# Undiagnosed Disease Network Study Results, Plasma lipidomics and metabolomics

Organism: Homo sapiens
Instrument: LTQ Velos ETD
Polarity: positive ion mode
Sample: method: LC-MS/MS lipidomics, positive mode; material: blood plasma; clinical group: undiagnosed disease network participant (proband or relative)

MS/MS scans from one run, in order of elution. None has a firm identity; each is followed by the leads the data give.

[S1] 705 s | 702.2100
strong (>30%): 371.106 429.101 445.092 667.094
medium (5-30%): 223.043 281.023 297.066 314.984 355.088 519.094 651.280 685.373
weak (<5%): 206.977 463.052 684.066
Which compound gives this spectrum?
Reads as siloxane background ion. A better scan would help confirm this. (p = 0.93)

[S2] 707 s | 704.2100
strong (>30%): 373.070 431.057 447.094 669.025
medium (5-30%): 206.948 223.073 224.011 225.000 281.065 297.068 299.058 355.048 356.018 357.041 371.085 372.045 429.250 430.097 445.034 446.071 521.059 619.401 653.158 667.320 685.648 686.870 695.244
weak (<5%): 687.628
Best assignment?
Reads as siloxane background ion. A better scan would help confirm this. (p = 0.81)

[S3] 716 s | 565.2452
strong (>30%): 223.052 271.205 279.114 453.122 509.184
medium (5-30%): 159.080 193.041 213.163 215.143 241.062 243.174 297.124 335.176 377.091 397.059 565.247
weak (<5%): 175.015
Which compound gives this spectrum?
Best ion formula, uncertain: C29H43O7P2+. (p = 0.58).
Annotated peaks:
  159.080 = C11H11O+
  175.015 = C6H8O4P+
  213.163 = C16H21+
  215.143 = C15H19O+
  223.052 = C11H12O3P+
  241.062 = C11H14O4P+
  243.174 = C17H23O+
  271.205 = C19H27O+
  279.114 = C15H20O3P+
  297.124 = C15H22O4P+
  335.176 = C19H28O3P+
  377.091 = C15H23O7P2+ (C14H20 lost)
  397.059 = C17H19O7P2+ (C12H24 lost)
  453.122 = C21H27O7P2+ (C8H16 lost)
  509.184 = C25H35O7P2+ (C4H8 lost)
  565.247 = C29H43O7P2+ precursor

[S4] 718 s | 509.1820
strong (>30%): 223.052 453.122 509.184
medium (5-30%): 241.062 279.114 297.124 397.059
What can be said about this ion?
Reads as metal adduct ion. (p = 0.66)

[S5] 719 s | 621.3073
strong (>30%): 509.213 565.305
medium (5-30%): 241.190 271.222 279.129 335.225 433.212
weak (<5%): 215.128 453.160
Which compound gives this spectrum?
The ion is C33H51O7P2+. A better scan would help confirm this. Much of the strong signal is not assigned to this ion.

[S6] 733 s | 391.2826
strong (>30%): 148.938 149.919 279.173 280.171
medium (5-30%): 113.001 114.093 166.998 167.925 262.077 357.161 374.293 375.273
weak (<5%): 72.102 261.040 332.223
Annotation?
Best ion formula, uncertain: C24H39O4+. A better scan would help confirm this. Much of the strong signal is not assigned to this ion.

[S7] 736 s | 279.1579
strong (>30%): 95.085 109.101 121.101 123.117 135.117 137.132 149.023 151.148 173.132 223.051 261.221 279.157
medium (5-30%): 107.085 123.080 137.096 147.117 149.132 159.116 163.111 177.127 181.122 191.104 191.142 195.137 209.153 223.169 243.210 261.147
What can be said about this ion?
Ion C16H23O4+, likely [M+H]+ of C16H22O4; structure open. (p = 0.92).
Annotated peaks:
  95.085 = C7H11+ (C9H12O4 lost)
  107.085 = C8H11+ (C8H12O4 lost)
  109.101 = C8H13+ (C8H10O4 lost)
  121.101 = C9H13+ (C7H10O4 lost)
  123.080 = C8H11O+ (C8H12O3 lost)
  123.117 = C9H15+ (C7H8O4 lost)
  135.117 = C10H15+ (C6H8O4 lost)
  137.096 = C9H13O+ (C7H10O3 lost)
  137.132 = C10H17+ (C6H6O4 lost)
  147.117 = C11H15+ (C5H8O4 lost)
  149.023 = C8H5O3+ (C8H18O lost)
  149.132 = C11H17+ (C5H6O4 lost)
  151.148 = C11H19+ (C5H4O4 lost)
  159.116 = C12H15+ (C4H8O4 lost)
  163.111 = C11H15O+ (C5H8O3 lost)
  173.132 = C13H17+ (C3H6O4 lost)
  177.127 = C12H17O+ (C4H6O3 lost)
  181.122 = C11H17O2+ (C5H6O2 lost)
  191.142 = C13H19O+ (C3H4O3 lost)
  195.137 = C12H19O2+ (C4H4O2 lost)
  209.153 = C13H21O2+ (C3H2O2 lost)
  223.169 = C14H23O2+ (C2O2 lost)
  261.147 = C16H21O3+ (H2O lost)
  279.157 = C16H23O4+ precursor
Structure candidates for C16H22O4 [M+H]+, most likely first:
  Dibutyl phthalate, CCCCOC(=O)c1ccccc1C(=O)OCCCC (30%)
  Diisobutyl phthalate, CC(C)COC(=O)c1ccccc1C(=O)OCC(C)C (10%)
  MEHP, CCCCC(CC)COC(=O)c1ccccc1C(=O)O (4%)
  none of these (56%)

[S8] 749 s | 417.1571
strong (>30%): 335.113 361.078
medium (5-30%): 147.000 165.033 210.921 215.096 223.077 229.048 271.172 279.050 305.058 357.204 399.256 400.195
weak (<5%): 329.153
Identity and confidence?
Best ion formula, uncertain: C19H31O6P2+. A better scan would help confirm this. Much of the strong signal is not assigned to this ion.

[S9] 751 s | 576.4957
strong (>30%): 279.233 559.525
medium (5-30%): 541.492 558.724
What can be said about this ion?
The ion is C36H66NO4+. A better scan would help confirm this. Much of the strong signal is not assigned to this ion.

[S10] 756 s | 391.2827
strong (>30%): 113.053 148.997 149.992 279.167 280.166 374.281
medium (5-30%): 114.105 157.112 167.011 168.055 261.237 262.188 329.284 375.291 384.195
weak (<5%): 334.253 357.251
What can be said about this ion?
Best ion formula, uncertain: C24H39O4+. A better scan would help confirm this. Much of the strong signal is not assigned to this ion.

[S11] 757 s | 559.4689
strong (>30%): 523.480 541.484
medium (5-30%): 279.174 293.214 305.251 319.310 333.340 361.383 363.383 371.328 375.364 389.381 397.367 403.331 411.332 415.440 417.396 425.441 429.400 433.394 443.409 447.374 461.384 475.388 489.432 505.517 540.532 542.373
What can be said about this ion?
Best ion formula, uncertain: C36H63O4+. A better scan would help confirm this. Much of the strong signal is not assigned to this ion.

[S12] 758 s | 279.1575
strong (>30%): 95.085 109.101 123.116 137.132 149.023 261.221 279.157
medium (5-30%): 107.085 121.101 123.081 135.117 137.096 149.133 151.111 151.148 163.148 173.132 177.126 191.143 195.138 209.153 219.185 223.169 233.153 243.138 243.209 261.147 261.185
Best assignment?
Ion C16H23O4+, likely [M+H]+ of C16H22O4; structure open. (p = 0.94).
Annotated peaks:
  95.085 = C7H11+ (C9H12O4 lost)
  107.085 = C8H11+ (C8H12O4 lost)
  109.101 = C8H13+ (C8H10O4 lost)
  121.101 = C9H13+ (C7H10O4 lost)
  123.081 = C8H11O+ (C8H12O3 lost)
  123.116 = C9H15+ (C7H8O4 lost)
  135.117 = C10H15+ (C6H8O4 lost)
  137.096 = C9H13O+ (C7H10O3 lost)
  137.132 = C10H17+ (C6H6O4 lost)
  149.023 = C8H5O3+ (C8H18O lost)
  149.133 = C11H17+ (C5H6O4 lost)
  151.111 = C10H15O+ (C6H8O3 lost)
  151.148 = C11H19+ (C5H4O4 lost)
  163.148 = C12H19+ (C4H4O4 lost)
  173.132 = C13H17+ (C3H6O4 lost)
  177.126 = C12H17O+ (C4H6O3 lost)
  191.143 = C13H19O+ (C3H4O3 lost)
  195.138 = C12H19O2+ (C4H4O2 lost)
  209.153 = C13H21O2+ (C3H2O2 lost)
  223.169 = C14H23O2+ (C2O2 lost)
  233.153 = C15H21O2+ (CH2O2 lost)
  243.138 = C16H19O2+ (2 H2O lost)
  261.147 = C16H21O3+ (H2O lost)
  279.157 = C16H23O4+ precursor
Structure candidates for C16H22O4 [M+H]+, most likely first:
  Dibutyl phthalate, CCCCOC(=O)c1ccccc1C(=O)OCCCC (30%)
  Diisobutyl phthalate, CC(C)COC(=O)c1ccccc1C(=O)OCC(C)C (10%)
  MEHP, CCCCC(CC)COC(=O)c1ccccc1C(=O)O (4%)
  none of these (56%)

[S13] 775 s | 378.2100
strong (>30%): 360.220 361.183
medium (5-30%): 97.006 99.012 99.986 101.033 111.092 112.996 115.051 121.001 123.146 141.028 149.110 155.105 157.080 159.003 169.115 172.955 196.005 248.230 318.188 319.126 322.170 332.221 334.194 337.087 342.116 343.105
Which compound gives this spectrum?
The ion is C17H32NO8+. A better scan would help confirm this. Much of the strong signal is not assigned to this ion.

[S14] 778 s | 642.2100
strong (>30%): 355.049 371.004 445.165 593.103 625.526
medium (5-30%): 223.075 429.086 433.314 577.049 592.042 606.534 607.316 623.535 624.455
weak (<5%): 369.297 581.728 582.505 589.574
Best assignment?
Reads as siloxane background ion. A better scan would help confirm this. (p = 0.88)

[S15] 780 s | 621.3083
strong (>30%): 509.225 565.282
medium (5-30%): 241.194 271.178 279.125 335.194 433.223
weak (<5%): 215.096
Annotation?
Ion C33H51O7P2+, likely [M+H]+ of C33H50O7P2; structure open. Class: Benzene and substituted derivatives. A better scan would help confirm this. (p = 0.89).
Annotated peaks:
  215.096 = C7H21O3P2+
  241.194 = C18H25+
  565.282 = C30H47O6P2+ (C3H4O lost)
Structure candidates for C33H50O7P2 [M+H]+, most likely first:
  CC(C)(C)c1ccc(OP2OCC3(CO2)COP(=O)(Oc2ccc(C(C)(C)C)cc2C(C)(C)C)OC3)c(C(C)(C)C)c1 (29%)
  CC(C)(C)c1ccc(OP2(=O)OCC3(CO2)COP(=O)(c2ccc(C(C)(C)C)cc2C(C)(C)C)OC3)c(C(C)(C)C)c1 (in silico) (3%)
  none of these (68%)
